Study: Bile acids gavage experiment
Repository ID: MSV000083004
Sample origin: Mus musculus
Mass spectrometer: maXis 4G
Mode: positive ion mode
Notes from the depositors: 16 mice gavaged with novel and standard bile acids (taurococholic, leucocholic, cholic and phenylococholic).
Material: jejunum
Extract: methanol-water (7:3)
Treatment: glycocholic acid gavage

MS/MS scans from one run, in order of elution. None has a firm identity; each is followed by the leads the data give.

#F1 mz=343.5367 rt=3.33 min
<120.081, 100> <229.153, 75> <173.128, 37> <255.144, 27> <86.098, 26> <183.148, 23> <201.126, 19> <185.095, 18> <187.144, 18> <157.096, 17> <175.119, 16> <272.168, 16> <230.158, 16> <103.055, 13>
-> Fragments with one fitting formula: 120.081 C8H10N+, 103.055 C8H7+.

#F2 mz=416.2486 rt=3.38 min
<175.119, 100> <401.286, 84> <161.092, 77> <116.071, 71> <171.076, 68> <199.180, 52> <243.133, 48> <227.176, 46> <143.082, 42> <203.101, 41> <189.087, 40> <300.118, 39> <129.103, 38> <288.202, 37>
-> Fragments with one fitting formula: 171.076 C7H11N2O3+, 161.092 C6H13N2O3+, 129.103 C6H13N2O+, 116.071 C5H10NO2+.

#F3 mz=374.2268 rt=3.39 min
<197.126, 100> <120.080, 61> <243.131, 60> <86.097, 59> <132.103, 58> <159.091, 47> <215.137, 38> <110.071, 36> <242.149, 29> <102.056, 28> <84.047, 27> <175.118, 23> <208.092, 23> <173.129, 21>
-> Best ion formula, uncertain: C17H32N3O6+.

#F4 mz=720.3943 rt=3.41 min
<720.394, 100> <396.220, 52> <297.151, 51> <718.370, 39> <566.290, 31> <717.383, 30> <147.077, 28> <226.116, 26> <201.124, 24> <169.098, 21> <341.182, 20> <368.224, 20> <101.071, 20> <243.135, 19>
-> Fragments with one fitting formula: 101.071 C4H9N2O+.

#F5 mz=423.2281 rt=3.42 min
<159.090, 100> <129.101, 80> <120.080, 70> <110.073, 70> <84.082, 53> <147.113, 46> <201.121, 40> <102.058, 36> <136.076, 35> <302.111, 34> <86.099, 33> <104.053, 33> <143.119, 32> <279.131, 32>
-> Fragments with one fitting formula: 147.113 C6H15N2O2+, 143.119 C7H15N2O+, 84.082 C5H10N+.

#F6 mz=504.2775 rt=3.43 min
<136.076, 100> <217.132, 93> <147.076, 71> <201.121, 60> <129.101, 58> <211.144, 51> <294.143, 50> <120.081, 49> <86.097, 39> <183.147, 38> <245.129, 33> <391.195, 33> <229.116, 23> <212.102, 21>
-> Best ion formula, uncertain: C25H38N5O6+. This scan alone may not settle the call. Estimated probability 0.64.
Peak assignments: 245.129: C14H17N2O2+; 229.116: C5H17N4O6+; 212.102: C9H14N3O3+; 211.144: C11H19N2O2+; 147.076: C5H11N2O3+; 136.076: C8H10NO+; 129.101: C6H13N2O+; 120.081: C8H10N+; 86.097: C5H12N+

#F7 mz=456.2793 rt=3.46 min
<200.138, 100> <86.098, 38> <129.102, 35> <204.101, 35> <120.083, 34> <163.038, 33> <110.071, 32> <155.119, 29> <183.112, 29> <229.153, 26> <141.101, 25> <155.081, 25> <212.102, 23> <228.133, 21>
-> Best ion formula, uncertain: C21H38N5O6+. This scan alone may not settle the call. Estimated probability 0.68.
Peak assignments: 228.133: C10H18N3O3+; 212.102: C9H14N3O3+; 204.101: C12H14NO2+; 200.138: C9H18N3O2+; 183.112: C9H15N2O2+; 163.038: C9H7O3+; 155.119: C8H15N2O+; 155.081: C7H11N2O2+; 141.101: C7H13N2O+; 129.102: C6H13N2O+; 110.071: C5H8N3+

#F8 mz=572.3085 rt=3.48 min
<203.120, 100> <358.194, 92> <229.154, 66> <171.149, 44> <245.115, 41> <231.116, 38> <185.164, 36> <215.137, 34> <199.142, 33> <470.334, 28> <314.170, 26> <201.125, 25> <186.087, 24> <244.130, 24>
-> Not annotated.

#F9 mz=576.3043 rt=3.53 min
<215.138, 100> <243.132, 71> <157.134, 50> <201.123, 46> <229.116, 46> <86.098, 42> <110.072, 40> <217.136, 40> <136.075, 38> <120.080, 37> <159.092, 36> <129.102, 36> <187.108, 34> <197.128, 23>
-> Likely formula C25H45N5O8S ([M+H]+, ion C25H46N5O8S+). This scan alone may not settle the call. Estimated probability 0.88.
Peak assignments: 243.132: C9H17N5O3+•; 229.116: C8H15N5O3+•; 217.136: C10H21N2OS+; 215.138: C10H19N2O3+; 201.123: C9H17N2O3+; 197.128: C10H17N2O2+; 187.108: C8H15N2O3+; 159.092: C10H11N2+; 157.134: C8H17N2O+; 136.075: C8H10NO+; 129.102: C6H13N2O+; 120.080: C8H10N+; 110.072: C5H8N3+

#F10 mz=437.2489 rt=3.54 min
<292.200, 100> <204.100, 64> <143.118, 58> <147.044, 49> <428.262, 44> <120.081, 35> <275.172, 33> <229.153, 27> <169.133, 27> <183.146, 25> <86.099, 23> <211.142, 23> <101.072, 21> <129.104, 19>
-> Fragments with one fitting formula: 120.081 C8H10N+, 101.072 C4H9N2O+.

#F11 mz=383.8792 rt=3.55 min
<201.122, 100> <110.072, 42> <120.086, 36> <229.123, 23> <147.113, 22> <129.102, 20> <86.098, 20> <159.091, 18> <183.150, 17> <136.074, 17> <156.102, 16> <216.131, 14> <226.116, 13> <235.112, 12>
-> Fragments with one fitting formula: 159.091 C10H11N2+, 147.113 C6H15N2O2+.

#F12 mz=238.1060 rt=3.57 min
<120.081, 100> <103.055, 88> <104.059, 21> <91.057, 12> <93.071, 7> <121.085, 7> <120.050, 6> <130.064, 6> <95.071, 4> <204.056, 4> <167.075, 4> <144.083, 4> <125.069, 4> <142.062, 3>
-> Likely formula C12H15NO4 ([M+H]+, ion C12H16NO4+). This scan alone may not settle the call. Estimated probability 0.87.
Peak assignments: 120.081: C8H10N+; 103.055: C8H7+

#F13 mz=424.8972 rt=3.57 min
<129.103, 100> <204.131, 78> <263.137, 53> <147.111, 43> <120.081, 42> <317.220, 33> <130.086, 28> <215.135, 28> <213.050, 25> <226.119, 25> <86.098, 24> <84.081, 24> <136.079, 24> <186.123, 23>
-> Fragments with one fitting formula: 129.103 C6H13N2O+, 120.081 C8H10N+, 84.081 C5H10N+.

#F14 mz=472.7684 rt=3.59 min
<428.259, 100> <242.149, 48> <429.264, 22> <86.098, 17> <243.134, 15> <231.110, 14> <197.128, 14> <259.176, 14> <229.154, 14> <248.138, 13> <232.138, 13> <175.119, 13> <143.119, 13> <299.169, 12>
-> Unknown.

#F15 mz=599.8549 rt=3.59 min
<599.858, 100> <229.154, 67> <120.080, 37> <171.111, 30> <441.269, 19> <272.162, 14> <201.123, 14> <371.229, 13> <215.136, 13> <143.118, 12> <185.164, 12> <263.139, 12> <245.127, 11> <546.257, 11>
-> Fragments with one fitting formula: 120.080 C8H10N+.

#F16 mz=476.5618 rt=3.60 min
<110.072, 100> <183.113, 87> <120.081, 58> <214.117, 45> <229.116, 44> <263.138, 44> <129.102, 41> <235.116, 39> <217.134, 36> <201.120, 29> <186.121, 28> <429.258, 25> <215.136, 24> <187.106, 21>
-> Fragments with one fitting formula: 120.081 C8H10N+.

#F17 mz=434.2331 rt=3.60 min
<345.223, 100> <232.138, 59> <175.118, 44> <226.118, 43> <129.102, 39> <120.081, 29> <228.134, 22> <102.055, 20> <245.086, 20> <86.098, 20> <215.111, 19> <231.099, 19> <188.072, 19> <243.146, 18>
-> Fragments with one fitting formula: 120.081 C8H10N+, 102.055 C4H8NO2+.

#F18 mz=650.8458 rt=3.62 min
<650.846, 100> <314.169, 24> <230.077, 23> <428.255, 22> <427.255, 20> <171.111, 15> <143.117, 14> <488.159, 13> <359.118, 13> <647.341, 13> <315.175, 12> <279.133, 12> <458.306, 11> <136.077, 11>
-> No annotation.

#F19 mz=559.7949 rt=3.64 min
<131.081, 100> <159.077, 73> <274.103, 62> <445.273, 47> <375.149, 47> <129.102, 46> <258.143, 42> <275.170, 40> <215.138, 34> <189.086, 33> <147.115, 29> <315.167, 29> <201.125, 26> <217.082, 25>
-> Fragments with one fitting formula: 131.081 C5H11N2O2+.

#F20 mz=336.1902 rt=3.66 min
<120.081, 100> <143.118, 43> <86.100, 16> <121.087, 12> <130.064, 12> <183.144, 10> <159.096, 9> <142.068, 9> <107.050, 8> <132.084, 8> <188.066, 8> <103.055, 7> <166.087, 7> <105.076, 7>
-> Likely formula C17H25N3O4 ([M+H]+, ion C17H26N3O4+). Estimated probability 0.75.
Candidates for C17H25N3O4 [M+H]+, with the chance of each: Gly-Leu-Phe, CC(C)CC(NC(=O)CN)C(=O)NC(Cc1ccccc1)C(=O)O (34%); Leu-Gly-Phe, CC(C)CC(N)C(=O)NCC(=O)NC(Cc1ccccc1)C(=O)O (10%); Val-Ala-Phe, CC(NC(=O)C(N)C(C)C)C(=O)NC(Cc1ccccc1)C(=O)O (5%); Gly-Ile-Phe, CCC(C)C(NC(=O)CN)C(=O)NC(Cc1ccccc1)C(=O)O (3%); not listed (48%)
Peak assignments: 188.066: C6H10N3O4+; 166.087: C9H12NO2+; 143.118: C7H15N2O+; 130.064: C9H8N+; 120.081: C8H10N+; 107.050: C7H7O+; 103.055: C8H7+

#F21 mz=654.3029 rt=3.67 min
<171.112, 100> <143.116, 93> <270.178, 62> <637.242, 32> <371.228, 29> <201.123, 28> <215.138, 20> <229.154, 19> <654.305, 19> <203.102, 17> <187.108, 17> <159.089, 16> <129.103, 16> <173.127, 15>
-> Fragments with one fitting formula: 129.103 C6H13N2O+.

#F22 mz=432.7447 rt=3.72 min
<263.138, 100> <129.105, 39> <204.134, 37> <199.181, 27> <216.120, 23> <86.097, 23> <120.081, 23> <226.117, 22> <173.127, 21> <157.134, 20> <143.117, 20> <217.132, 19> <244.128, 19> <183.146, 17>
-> Fragments with one fitting formula: 157.134 C8H17N2O+, 120.081 C8H10N+, 86.097 C5H12N+.

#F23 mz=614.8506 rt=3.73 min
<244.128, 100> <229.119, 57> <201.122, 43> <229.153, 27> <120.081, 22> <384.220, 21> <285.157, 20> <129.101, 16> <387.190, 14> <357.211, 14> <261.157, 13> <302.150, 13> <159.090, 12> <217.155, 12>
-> Fragments with one fitting formula: 120.081 C8H10N+.

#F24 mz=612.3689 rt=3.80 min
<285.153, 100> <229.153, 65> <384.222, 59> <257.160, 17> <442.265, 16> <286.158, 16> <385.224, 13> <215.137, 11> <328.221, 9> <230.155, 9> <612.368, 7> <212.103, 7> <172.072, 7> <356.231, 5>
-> Likely formula C28H49N7O8 ([M+H]+, ion C28H50N7O8+). Estimated probability 0.88.
Peak assignments: 612.368: C28H50N7O8+ precursor; 212.103: C9H14N3O3+; 172.072: C6H10N3O3+

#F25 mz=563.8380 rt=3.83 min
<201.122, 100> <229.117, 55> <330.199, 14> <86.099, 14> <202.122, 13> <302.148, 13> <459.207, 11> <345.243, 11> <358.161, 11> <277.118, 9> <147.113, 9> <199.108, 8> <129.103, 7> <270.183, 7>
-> Fragments with one fitting formula: 129.103 C6H13N2O+.

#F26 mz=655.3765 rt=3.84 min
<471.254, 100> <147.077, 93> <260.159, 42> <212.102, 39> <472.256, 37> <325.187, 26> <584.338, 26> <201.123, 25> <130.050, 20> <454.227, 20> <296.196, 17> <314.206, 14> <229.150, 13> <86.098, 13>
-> Fragments with one fitting formula: 130.050 C5H8NO3+.

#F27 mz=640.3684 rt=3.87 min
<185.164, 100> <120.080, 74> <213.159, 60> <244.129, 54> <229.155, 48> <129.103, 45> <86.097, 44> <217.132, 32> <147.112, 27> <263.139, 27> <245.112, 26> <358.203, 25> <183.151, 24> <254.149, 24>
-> Fragments with one fitting formula: 120.080 C8H10N+, 86.097 C5H12N+.

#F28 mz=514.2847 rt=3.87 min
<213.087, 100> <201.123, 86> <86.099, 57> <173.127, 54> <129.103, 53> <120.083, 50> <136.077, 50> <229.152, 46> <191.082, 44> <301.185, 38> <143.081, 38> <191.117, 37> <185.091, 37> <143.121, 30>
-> Fragments with one fitting formula: 143.081 C6H11N2O2+, 129.103 C6H13N2O+.

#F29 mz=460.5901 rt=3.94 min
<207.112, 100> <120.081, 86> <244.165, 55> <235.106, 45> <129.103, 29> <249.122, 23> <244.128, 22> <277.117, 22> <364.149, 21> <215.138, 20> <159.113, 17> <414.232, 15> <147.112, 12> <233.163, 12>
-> Fragments with one fitting formula: 147.112 C6H15N2O2+, 129.103 C6H13N2O+, 120.081 C8H10N+.
